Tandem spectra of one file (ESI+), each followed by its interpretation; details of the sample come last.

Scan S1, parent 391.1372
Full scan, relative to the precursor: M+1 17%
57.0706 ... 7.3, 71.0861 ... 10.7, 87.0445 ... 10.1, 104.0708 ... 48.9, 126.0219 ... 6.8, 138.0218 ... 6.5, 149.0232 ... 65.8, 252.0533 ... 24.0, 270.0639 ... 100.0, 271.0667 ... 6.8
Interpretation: Tentative composition C20H23O8+. This spectrum alone may not be enough to confirm it. Much of the strong signal is not assigned to this ion. It comes off at 1.5 min. CE 30.

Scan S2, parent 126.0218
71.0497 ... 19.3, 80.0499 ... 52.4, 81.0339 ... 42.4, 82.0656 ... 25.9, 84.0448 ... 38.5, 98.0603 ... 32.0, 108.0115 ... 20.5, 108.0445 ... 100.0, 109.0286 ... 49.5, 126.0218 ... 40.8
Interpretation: Tentative composition C2H8NO3S+. Much of the strong signal is not assigned to this ion. The spectrum may be mixed. It comes off at 2.4 min. CE 30.

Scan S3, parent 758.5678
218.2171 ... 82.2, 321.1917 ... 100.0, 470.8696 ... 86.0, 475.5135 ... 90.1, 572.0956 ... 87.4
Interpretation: Composition C42H81NO8P+; not identified further. It comes off at 0.6 min. CE 30.

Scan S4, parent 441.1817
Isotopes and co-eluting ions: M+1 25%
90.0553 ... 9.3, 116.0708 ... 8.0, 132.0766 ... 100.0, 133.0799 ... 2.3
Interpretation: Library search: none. No formula scored well. Fragments with one fitting formula: 116.0708 C5H10NO2+, 90.0553 C3H8NO2+. It comes off at 1.6 min. CE 30.

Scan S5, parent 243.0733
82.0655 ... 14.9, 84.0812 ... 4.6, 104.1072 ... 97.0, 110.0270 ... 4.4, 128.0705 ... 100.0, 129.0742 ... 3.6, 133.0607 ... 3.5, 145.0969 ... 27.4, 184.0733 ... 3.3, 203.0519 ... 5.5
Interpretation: Likely formula C6H15N2O6P ([M+H]+, ion C6H16N2O6P+). The spectrum may be mixed. It comes off at 1.4 min. CE 30.
Possible structures for C6H15N2O6P [M+H]+ (probability): 0.44 5-phosphonooxy-lysine, NCC(CCC(N)C(=O)O)OP(=O)(O)O; 0.12 2-deoxystreptamine 4-phosphate, NC1CC(N)C(OP(=O)(O)O)C(O)C1O; 0.06 2-Deoxystreptamine phosphate, NC1CC(N)C(O)C(OP(=O)(O)O)C1O; 0.38 other
Peak formulas, by exact mass: m/z 145.0969 C6H13N2O2+ (loss of H3PO4); m/z 128.0705 C6H10NO2+ (loss of H6NO4P); m/z 104.1072 C5H14NO+ (loss of CH2NO5P); m/z 84.0812 C5H10N+ (loss of CH6NO6P); m/z 82.0655 C5H8N+ (loss of CH8NO6P)

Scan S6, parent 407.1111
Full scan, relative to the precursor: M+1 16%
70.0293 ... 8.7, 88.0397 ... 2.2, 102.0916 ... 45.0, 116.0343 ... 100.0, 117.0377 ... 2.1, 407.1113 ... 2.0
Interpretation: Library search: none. Ranked ion formulas (unconfirmed): C15H23N2O9S+ (100% of fragment height). The first would be C15H22N2O9S as [M+H]+. If C15H23N2O9S+: fragment formulas: 116.0343 C4H6NO3+, 102.0916 C5H12NO+, 70.0293 C3H4NO+. It comes off at 1.9 min. CE 30.

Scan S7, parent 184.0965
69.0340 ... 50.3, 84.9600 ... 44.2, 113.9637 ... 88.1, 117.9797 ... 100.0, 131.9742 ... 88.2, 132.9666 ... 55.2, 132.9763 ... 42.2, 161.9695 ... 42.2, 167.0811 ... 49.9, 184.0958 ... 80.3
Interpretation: Tentative composition C9H14NO3+. Much of the strong signal is not assigned to this ion. The spectrum may be mixed. It comes off at 0.9 min. CE 30.

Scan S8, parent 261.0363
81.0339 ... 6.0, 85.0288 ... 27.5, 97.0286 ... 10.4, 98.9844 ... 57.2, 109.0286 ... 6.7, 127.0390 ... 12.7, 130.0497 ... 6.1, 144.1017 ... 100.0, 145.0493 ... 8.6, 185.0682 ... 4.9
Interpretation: Composition C6H14O9P+; not identified further. The spectrum may be mixed. It comes off at 1.6 min. CE 30.
Possible structures for C6H13O9P [M+H]+ (probability): 0.12 fructose 1-phosphate, O=C(COP(=O)(O)O)C(O)C(O)C(O)CO; 0.06 Glucose 6-phosphate, O=CC(O)C(O)C(O)C(O)COP(=O)(O)O; 0.82 other
Peak formulas, by exact mass: m/z 127.0390 C6H7O3+ (loss of H7O6P); m/z 109.0286 C6H5O2+ (loss of H9O7P); m/z 98.9844 H4O4P+ (loss of C6H10O5); m/z 97.0286 C5H5O2+ (loss of CH9O7P); m/z 85.0288 C4H5O2+ (loss of C2H9O7P); m/z 81.0339 C5H5O+ (loss of CH9O8P)

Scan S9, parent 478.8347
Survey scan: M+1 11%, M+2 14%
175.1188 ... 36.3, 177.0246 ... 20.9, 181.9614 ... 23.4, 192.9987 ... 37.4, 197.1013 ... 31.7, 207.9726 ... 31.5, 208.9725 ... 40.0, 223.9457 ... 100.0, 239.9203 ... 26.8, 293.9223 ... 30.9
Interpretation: Likely inorganic or metal-containing ion. It comes off at 1.4 min. CE 30.

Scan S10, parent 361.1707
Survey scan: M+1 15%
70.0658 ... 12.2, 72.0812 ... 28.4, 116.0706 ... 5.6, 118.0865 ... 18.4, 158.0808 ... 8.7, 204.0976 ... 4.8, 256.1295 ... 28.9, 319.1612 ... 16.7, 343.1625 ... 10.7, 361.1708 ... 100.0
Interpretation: Tentative composition C14H25N4O7+. It comes off at 2.0 min. CE 30.
Peak formulas, by exact mass: m/z 361.1708 C14H25N4O7+ (precursor); m/z 343.1625 C14H23N4O6+ (loss of H2O); m/z 319.1612 C12H23N4O6+ (loss of C2H2O); m/z 256.1295 C11H18N3O4+ (loss of C3H7NO3); m/z 204.0976 C7H14N3O4+ (loss of C7H11NO3); m/z 158.0808 C7H12NO3+; m/z 118.0865 C5H12NO2+; m/z 116.0706 C5H10NO2+; m/z 72.0812 C4H10N+; m/z 70.0658 C4H8N+

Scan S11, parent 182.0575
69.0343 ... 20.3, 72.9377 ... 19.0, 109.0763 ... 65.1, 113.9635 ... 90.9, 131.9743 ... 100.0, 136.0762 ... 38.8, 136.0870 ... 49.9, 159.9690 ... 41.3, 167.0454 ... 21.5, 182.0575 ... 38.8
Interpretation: Composition C7H13KNO2+; not identified further. This ion alone may not settle the call. Much of the strong signal is not assigned to this ion. The spectrum may be mixed. It comes off at 1.4 min. CE 30.

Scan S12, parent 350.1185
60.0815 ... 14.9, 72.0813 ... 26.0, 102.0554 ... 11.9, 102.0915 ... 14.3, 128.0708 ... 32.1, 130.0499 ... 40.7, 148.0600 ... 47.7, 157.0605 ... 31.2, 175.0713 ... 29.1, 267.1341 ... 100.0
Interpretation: Likely formula C12H19N3O9 ([M+H]+, ion C12H20N3O9+). It comes off at 1.8 min. CE 30.
Peak formulas, by exact mass: m/z 175.0713 C6H11N2O4+ (loss of C6H9NO5); m/z 157.0605 C6H9N2O3+ (loss of C6H11NO6); m/z 148.0600 C5H10NO4+; m/z 130.0499 C5H8NO3+; m/z 128.0708 C6H10NO2+; m/z 102.0915 C5H12NO+; m/z 102.0554 C4H8NO2+; m/z 72.0813 C4H10N+; m/z 60.0815 C3H10N+

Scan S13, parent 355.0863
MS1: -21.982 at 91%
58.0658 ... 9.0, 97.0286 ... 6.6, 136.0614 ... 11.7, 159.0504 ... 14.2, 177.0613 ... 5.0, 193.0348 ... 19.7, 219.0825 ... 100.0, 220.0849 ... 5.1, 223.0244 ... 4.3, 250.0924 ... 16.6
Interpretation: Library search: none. No formula scored well. Mass differences fit C6H10O5 to 193.0348. Fragments with one fitting formula: 97.0286 C5H5O2+, 58.0658 C3H8N+. It comes off at 1.4 min. CE 30.

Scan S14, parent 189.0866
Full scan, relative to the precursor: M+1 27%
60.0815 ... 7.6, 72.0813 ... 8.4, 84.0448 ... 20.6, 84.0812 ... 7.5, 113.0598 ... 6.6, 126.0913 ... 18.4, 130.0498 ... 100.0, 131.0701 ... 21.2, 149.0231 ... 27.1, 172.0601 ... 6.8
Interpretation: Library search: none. No formula scored well. Fragments with one fitting formula: 131.0701 C6H11O3+, 130.0498 C5H8NO3+, 126.0913 C7H12NO+, 113.0598 C6H9O2+, 84.0812 C5H10N+, 84.0448 C4H6NO+, 72.0813 C4H10N+, 60.0815 C3H10N+. Often a marker: 84.0448 (glutamate or glutamine fragment); isomers are possible. It comes off at 2.1 min. CE 30.

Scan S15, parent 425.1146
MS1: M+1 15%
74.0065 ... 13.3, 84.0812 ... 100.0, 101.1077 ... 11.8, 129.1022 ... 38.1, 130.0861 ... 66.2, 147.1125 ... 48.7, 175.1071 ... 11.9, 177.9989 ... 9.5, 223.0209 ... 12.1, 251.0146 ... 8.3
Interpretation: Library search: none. Ranked ion formulas (unconfirmed): C14H17N8O8+ (88% of fragment height). Fragments with one fitting formula: 147.1125 C6H15N2O2+, 130.0861 C6H12NO2+, 129.1022 C6H13N2O+, 101.1077 C5H13N2+, 84.0812 C5H10N+. Often a marker: 84.0812 (lysine or pipecolate immonium); isomers are possible. It comes off at 2.0 min. CE 30.

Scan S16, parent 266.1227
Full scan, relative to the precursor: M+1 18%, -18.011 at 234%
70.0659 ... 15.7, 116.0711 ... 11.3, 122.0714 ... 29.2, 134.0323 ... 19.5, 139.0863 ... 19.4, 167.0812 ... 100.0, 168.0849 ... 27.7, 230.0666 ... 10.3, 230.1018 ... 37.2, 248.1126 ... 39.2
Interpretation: Composition C10H20NO7+; not identified further. This ion alone may not settle the call. Much of the strong signal is not assigned to this ion. It comes off at 2.0 min. CE 30.

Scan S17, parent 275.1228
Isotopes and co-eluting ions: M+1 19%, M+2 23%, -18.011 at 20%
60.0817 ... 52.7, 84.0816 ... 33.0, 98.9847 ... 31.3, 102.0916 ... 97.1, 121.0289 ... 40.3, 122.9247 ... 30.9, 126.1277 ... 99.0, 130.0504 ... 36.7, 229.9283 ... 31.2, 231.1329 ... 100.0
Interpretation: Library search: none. No formula scored well. Mass differences fit CO2 to 231.1329. Fragments with one fitting formula: 130.0504 C5H8NO3+, 102.0916 C5H12NO+. It comes off at 1.9 min. CE 30.

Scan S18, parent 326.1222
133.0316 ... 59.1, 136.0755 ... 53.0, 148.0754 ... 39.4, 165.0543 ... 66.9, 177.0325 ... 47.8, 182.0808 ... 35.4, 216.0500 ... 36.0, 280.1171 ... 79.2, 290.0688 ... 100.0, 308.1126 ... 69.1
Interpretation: Composition C15H20NO7+; not identified further. Likely class: Carboxylic acids and derivatives. The spectrum may be mixed. It comes off at 2.1 min. CE 30.
Possible structures for C15H21NO8 [M+H-H2O]+ (probability): 0.13 N-Fructosyl tyrosine, O=C(O)C(Cc1ccc(O)cc1)NCC1(O)OC(CO)C(O)C1O; 0.06 O=C(O)C(Cc1ccc(O)cc1)NCC(=O)C(O)C(O)C(O)CO; 0.05 N-(1-deoxy-fructopyranos-1-yl)-tyrosine betaine, O=C(O)C(Cc1ccc(O)cc1)NCC1(O)OCC(O)C(O)C1O; 0.76 other
Peak formulas, by exact mass: m/z 308.1126 C15H18NO6+ (loss of H2O); m/z 280.1171 C14H18NO5+ (loss of CH2O2); m/z 216.0500 C8H10NO6+ (loss of C7H10O); m/z 182.0808 C9H12NO3+ (loss of C6H8O4); m/z 165.0543 C9H9O3+ (loss of C6H11NO4); m/z 148.0754 C9H10NO+ (loss of C6H10O6); m/z 136.0755 C8H10NO+ (loss of C7H10O6)

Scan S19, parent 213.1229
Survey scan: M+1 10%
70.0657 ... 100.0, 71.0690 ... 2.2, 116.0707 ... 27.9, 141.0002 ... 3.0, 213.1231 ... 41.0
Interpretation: [M+H]+ of C10H16N2O3; a weak lead is Pro-Pro, O=C(O)C1CCCN1C(=O)C1CCCN1 or something close to it. It comes off at 2.5 min. CE 30.
Possible structures for C10H16N2O3 [M+H]+ (probability): 0.62 Pro-Pro, O=C(O)C1CCCN1C(=O)C1CCCN1; 0.38 other
Peak formulas, by exact mass: m/z 213.1231 C10H17N2O3+ (precursor); m/z 116.0707 C5H10NO2+ (loss of C5H7NO); m/z 70.0657 C4H8N+ (loss of C6H9NO3)

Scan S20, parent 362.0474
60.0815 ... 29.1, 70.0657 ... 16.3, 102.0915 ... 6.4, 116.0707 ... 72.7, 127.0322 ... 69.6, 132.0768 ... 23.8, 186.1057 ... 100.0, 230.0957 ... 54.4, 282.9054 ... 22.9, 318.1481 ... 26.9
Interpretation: Composition C11H17KNO10+; not identified further. This ion alone may not settle the call. Much of the strong signal is not assigned to this ion. It comes off at 1.6 min. CE 30.

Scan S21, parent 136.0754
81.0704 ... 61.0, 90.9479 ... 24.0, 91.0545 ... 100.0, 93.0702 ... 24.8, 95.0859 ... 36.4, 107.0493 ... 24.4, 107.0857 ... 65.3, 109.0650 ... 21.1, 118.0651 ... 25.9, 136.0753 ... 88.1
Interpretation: Composition C8H10NO+; not identified further. A better scan would help confirm this. The spectrum may be mixed. It comes off at 0.8 min. CE 30.
Peak formulas, by exact mass: m/z 136.0753 C8H10NO+ (precursor); m/z 118.0651 C8H8N+ (loss of H2O); m/z 109.0650 C7H9O+ (loss of HCN); m/z 107.0493 C7H7O+ (loss of CH3N); m/z 93.0702 C7H9+ (loss of HNCO); m/z 91.0545 C7H7+ (loss of CH3NO); m/z 81.0704 C6H9+ (loss of C2HNO)

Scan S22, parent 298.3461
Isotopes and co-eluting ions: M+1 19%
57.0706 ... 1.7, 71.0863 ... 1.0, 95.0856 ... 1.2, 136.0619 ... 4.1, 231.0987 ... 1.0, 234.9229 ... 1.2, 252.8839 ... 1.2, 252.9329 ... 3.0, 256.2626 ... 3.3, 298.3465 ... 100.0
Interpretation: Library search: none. No formula scored well. Fragments with one fitting formula: 95.0856 C7H11+. It comes off at 0.5 min. CE 30.

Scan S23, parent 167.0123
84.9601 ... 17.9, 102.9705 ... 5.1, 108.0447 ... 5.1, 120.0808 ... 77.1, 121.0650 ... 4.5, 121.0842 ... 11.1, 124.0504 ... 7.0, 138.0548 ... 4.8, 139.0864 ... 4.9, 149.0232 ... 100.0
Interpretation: Likely inorganic or metal-containing ion. A better scan would help confirm this. The spectrum may be mixed. It comes off at 1.0 min. CE 30.

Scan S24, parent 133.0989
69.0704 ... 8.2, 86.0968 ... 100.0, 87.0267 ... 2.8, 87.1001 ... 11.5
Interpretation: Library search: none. No formula scored well. Fragments with one fitting formula: 86.0968 C5H12N+, 69.0704 C5H9+. Often a marker: 86.0968 (leucine or isoleucine immonium); isomers are possible. The spectrum may be mixed. It comes off at 2.5 min. CE 30.

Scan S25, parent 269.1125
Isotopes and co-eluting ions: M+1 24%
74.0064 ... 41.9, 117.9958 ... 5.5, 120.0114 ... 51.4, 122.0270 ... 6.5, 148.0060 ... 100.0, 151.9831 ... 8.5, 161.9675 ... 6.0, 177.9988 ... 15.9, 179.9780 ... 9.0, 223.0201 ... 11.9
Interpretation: Composition C12H17N2O5+; not identified further. A better scan would help confirm this. Much of the strong signal is not assigned to this ion. It comes off at 1.8 min. CE 30.

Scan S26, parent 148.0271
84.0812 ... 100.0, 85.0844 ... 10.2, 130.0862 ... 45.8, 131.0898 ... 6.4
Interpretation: Composition C5H7KN3+; not identified further. This ion alone may not settle the call. Much of the strong signal is not assigned to this ion. The spectrum may be mixed. It comes off at 1.3 min. CE 30.

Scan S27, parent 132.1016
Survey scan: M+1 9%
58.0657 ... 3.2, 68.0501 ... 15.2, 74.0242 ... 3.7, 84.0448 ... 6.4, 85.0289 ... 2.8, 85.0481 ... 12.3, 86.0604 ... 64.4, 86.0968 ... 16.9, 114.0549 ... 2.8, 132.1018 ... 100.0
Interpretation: [M+H]+ of C6H13NO2; a weak lead is Leucine, CC(C)CC(N)C(=O)O or something close to it. It comes off at 1.5 min. CE 30.
Possible structures for C6H13NO2 [M+H]+ (probability): 0.56 Leucine, CC(C)CC(N)C(=O)O; 0.04 Isoleucine, CCC(C)C(N)C(=O)O; 0.40 other
Peak formulas, by exact mass: m/z 132.1018 C6H14NO2+ (precursor); m/z 86.0968 C5H12N+ (loss of CH2O2); m/z 86.0604 C4H8NO+ (loss of C2H6O); m/z 84.0448 C4H6NO+ (loss of C2H8O); m/z 74.0242 C2H4NO2+ (loss of C4H10); m/z 68.0501 C4H6N+ (loss of C2H8O2); m/z 58.0657 C3H8N+ (loss of C3H6O2)

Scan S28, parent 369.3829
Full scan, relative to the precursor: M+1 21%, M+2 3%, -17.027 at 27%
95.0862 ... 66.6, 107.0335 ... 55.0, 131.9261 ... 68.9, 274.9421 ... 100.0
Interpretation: Tentative composition C23H49N2O+. Much of the strong signal is not assigned to this ion. It comes off at 0.6 min. CE 30.

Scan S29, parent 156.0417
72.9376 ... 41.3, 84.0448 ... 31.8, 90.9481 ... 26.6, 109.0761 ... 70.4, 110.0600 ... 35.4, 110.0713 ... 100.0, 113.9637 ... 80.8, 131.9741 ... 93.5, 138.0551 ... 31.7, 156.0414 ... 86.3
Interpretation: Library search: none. No formula scored well. Fragments with one fitting formula: 84.0448 C4H6NO+. Often a marker: 84.0448 (glutamate or glutamine fragment); isomers are possible. The spectrum may be mixed. It comes off at 2.2 min. CE 30.

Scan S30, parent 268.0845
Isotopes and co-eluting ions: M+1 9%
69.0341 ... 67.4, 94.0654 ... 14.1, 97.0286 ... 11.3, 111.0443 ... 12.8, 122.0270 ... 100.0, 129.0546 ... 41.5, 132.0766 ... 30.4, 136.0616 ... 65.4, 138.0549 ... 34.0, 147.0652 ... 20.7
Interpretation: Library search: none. No formula scored well. Mass differences fit C6H10O4 to 122.0270. Fragments with one fitting formula: 138.0549 C7H8NO2+, 136.0616 C5H6N5+, 129.0546 C6H9O3+, 111.0443 C6H7O2+, 97.0286 C5H5O2+, 94.0654 C6H8N+, 69.0341 C4H5O+. Often a marker: 136.0616 (protonated adenine); isomers are possible. It comes off at 1.7 min. CE 30.

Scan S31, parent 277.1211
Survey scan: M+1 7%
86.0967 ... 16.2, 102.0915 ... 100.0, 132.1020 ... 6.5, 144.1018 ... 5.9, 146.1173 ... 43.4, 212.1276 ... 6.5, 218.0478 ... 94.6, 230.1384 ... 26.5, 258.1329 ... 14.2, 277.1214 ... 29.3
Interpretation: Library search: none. Ranked ion formulas (unconfirmed): C11H21N2O4S+ (79% of fragment height). The first would be C11H20N2O4S as [M+H]+. If C11H21N2O4S+: fragment formulas: 230.1384 C11H20NO4+, 218.0478 C8H12NO4S+, 212.1276 C11H18NO3+, 146.1173 C7H16NO2+, 144.1018 C7H14NO2+, 132.1020 C6H14NO2+, 102.0915 C5H12NO+, 86.0967 C5H12N+. Mass differences fit C3H9N to 218.0478. It comes off at 2.3 min. CE 30.

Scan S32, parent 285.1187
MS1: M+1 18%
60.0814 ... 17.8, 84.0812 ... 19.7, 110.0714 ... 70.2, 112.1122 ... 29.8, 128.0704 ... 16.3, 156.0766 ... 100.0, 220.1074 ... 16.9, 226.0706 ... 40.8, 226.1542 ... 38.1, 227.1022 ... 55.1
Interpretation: Likely formula C11H16N4O5 ([M+H]+, ion C11H17N4O5+). It comes off at 1.8 min. CE 30.
Possible structures for C11H16N4O5 [M+H]+ (probability): 0.38 gamma-Glu-His, NC(CCC(=O)NC(Cc1cnc[nH]1)C(=O)O)C(=O)O; 0.04 Histidylglutamic acid, NC(Cc1c[nH]cn1)C(=O)NC(CCC(=O)O)C(=O)O; 0.58 other
Peak formulas, by exact mass: m/z 227.1022 C10H15N2O4+ (loss of CH2N2O); m/z 226.0706 C10H12NO5+ (loss of CH5N3); m/z 156.0766 C6H10N3O2+ (loss of C5H7NO3); m/z 128.0704 C6H10NO2+ (loss of C5H7N3O3); m/z 112.1122 C7H14N+ (loss of C4H3N3O5); m/z 110.0714 C5H8N3+ (loss of C6H9NO5); m/z 84.0812 C5H10N+; m/z 60.0814 C3H10N+

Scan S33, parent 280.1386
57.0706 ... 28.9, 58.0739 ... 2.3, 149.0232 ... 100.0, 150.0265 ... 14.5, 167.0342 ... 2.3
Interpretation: Tentative composition C11H22NO7+. This ion alone may not settle the call. The spectrum may be mixed. It comes off at 2.5 min. CE 30.
Peak formulas, by exact mass: m/z 149.0232 C8H5O3+ (loss of C3H17NO4); m/z 57.0706 C4H9+

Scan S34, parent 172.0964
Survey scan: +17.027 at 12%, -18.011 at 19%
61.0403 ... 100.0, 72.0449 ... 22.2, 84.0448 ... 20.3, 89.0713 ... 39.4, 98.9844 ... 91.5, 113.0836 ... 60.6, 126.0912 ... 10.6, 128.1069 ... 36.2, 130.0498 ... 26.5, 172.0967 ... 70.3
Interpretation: Composition C8H14NO3+; not identified further. It comes off at 1.5 min. CE 30.

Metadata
Sample origin: Mus musculus
Acquired on: Thermo Q Exactive Orbitrap
Strain: C57BL/6
Time: day 21 after surgery
Treatment: unilateral ischemia-reperfusion (UIR)
Material: kidney
Method: positive mode
Project: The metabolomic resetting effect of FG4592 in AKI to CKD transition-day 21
